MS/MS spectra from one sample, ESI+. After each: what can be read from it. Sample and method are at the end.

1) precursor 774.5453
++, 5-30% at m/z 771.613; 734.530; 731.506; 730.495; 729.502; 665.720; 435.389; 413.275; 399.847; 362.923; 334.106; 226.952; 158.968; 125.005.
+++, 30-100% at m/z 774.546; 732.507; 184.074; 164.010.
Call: Ion formula C43H78NNaO7P+; adduct and structure open. Likely class: Glycerophospholipids. Another ion of the same compound would help confirm this. Confidence 0.95. RT 9.2 min.

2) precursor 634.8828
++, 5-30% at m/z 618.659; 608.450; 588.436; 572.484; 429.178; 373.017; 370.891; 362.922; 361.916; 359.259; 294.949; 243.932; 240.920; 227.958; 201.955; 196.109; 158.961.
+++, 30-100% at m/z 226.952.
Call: Likely inorganic or metal-containing ion. Confidence 0.65. RT 9.6 min.

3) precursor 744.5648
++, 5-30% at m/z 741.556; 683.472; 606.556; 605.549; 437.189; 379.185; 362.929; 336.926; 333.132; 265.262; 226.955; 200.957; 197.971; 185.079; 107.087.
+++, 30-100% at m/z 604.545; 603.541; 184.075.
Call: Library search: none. No formula scored well. Losses from the precursor: C2H8NO4P to 603.541. RT 9.3 min.

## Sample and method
Organism or sample type: Homo sapiens
Acquired on: maXis
Preparation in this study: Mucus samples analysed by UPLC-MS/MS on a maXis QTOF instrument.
Sample: material: lung mucus (sputum)
Study: CF sinusitis samples
